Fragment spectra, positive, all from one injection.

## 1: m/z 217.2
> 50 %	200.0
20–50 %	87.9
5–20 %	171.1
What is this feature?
Ion formula probably C10H21N2O3+. The call may need more than this one scan. Elutes at 2184 s. Energy setting: 35.

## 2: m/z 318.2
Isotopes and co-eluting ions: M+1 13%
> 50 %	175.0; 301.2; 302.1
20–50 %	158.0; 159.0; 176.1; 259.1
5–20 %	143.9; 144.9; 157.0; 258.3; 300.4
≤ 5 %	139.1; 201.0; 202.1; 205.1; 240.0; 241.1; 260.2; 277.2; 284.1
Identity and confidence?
Ion formula probably C14H24NO7+. The call may need more than this one scan. Elutes at 2188 s. Energy setting: 35.

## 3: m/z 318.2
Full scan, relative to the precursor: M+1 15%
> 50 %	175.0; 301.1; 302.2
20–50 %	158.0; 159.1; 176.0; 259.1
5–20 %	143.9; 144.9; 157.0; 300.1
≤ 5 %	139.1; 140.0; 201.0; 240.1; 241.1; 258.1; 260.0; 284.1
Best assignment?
Ion formula probably C14H24NO7+. The call may need more than this one scan. Elutes at 2191 s. Energy setting: 35.

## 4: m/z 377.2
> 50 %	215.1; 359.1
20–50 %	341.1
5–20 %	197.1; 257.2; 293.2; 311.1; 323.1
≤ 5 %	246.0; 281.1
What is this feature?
Ion formula probably C16H29N2O8+. The call may need more than this one scan. Elutes at 2199 s. Energy setting: 35.

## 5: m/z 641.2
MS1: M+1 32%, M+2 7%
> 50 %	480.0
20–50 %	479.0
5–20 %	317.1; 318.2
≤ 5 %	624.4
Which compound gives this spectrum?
Ion formula probably C28H33O17+. The call may need more than this one scan. Elutes at 2216 s. Energy setting: 35.

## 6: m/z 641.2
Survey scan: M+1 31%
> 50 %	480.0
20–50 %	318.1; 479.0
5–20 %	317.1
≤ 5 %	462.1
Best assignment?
Ion formula probably C28H33O17+. The call may need more than this one scan. Confidence 0.65. Elutes at 2221 s. Energy setting: 35.

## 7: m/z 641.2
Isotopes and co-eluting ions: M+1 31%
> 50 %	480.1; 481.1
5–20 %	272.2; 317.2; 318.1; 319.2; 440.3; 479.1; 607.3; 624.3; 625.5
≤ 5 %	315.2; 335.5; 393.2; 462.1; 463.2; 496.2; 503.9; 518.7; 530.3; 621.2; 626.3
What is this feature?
Ion formula probably C28H33O17+. The call may need more than this one scan. Confidence 0.60. Elutes at 2222 s. Energy setting: 35.

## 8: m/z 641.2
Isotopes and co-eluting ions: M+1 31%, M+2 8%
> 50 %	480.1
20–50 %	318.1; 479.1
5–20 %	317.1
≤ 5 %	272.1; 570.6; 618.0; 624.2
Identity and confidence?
Ion formula probably C28H33O17+. The call may need more than this one scan. Confidence 0.56. Elutes at 2226 s. Energy setting: 35.

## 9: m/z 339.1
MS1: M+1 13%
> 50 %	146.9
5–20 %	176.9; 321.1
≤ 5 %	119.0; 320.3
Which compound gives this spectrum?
Ion formula probably C16H19O8+. The call may need more than this one scan. Elutes at 2227 s. Energy setting: 35.

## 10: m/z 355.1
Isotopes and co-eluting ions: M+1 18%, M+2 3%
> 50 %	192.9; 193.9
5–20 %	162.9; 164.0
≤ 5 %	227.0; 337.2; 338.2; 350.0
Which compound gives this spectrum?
Ion formula probably C16H19O9+. The call may need more than this one scan. Elutes at 2232 s. Energy setting: 35.

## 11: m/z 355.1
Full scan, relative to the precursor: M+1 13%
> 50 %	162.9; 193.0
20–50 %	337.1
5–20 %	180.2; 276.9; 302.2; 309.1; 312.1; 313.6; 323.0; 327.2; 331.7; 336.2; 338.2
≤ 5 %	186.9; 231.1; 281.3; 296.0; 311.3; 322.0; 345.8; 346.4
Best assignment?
Ion formula probably C16H19O9+. The call may need more than this one scan. Elutes at 2258 s. Energy setting: 35.

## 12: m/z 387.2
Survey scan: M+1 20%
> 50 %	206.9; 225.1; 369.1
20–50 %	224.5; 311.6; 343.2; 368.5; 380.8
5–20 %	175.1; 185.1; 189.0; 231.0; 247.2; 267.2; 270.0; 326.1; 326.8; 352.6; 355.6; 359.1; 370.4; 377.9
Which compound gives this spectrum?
Ion formula probably C19H31O8+. The call may need more than this one scan. Elutes at 2352 s. Energy setting: 35.

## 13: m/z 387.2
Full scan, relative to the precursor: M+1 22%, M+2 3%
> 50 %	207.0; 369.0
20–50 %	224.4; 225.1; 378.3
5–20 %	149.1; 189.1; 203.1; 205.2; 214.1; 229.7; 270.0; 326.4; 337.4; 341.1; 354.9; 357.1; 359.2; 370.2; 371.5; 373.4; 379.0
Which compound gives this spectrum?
Ion formula probably C19H31O8+. The call may need more than this one scan. Elutes at 2354 s. Energy setting: 35.

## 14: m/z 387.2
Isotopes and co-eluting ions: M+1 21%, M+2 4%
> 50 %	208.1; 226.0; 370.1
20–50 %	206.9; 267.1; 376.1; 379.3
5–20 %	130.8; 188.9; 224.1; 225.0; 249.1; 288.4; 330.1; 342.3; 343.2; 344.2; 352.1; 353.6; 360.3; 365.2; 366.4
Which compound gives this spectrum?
Ion formula probably C19H31O8+. The call may need more than this one scan. Elutes at 2358 s. Energy setting: 35.

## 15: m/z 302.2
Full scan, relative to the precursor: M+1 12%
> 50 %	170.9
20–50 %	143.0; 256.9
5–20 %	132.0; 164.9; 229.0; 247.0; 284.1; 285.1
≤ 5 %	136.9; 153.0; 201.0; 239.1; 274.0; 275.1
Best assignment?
Ion formula probably C14H28N3O4+. The call may need more than this one scan. Elutes at 2400 s. Energy setting: 35.

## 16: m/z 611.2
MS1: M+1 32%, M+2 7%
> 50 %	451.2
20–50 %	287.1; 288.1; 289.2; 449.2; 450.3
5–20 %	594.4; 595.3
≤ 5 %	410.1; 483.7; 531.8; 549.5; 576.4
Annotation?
Ion formula probably C27H31O16+. The call may need more than this one scan. Elutes at 2405 s. Energy setting: 35.

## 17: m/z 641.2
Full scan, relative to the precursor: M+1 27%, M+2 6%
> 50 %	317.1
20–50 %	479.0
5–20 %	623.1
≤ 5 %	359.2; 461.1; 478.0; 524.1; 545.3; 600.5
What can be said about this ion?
Ion formula probably C28H33O17+. The call may need more than this one scan. Confidence 0.64. Elutes at 2426 s. Energy setting: 35.

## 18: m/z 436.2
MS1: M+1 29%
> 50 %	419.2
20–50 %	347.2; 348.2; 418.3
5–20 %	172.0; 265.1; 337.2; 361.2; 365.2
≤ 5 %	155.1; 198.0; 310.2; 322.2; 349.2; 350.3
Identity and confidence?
Ion formula probably C25H30N3O4+. The call may need more than this one scan. Elutes at 2427 s. Energy setting: 35.

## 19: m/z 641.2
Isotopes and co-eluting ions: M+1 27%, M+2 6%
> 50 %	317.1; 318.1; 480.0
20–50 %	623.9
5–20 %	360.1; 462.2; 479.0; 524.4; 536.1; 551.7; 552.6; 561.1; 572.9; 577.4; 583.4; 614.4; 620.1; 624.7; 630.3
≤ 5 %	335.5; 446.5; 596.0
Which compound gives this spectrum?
Ion formula probably C28H33O17+. The call may need more than this one scan. Elutes at 2427 s. Energy setting: 35.

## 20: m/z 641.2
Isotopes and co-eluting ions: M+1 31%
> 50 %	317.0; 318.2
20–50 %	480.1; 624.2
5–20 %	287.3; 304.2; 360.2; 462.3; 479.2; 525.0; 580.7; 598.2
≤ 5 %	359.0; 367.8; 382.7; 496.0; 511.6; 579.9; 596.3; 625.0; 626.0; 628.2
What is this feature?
Ion formula probably C28H33O17+. The call may need more than this one scan. Confidence 0.66. Elutes at 2431 s. Energy setting: 35.

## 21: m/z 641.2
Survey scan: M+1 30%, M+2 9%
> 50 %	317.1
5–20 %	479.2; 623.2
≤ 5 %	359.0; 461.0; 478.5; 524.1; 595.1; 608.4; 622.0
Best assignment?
Ion formula probably C28H33O17+. The call may need more than this one scan. Confidence 0.76. Elutes at 2435 s. Energy setting: 35.

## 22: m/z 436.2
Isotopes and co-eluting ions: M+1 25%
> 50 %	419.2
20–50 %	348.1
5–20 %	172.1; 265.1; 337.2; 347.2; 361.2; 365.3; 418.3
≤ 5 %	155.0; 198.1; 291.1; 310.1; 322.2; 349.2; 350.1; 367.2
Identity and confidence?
Ion formula probably C25H30N3O4+. The call may need more than this one scan. Elutes at 2435 s. Energy setting: 35.

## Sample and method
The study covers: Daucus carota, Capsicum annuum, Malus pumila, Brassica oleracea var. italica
Mass spectrometer: LTQ-FT (Thermo Fisher Scientific)
Run details: isolate: KDRI2022_SE62_KP002; organism: Brassica oleracea var. italica; tissue: stalk and floret
Title: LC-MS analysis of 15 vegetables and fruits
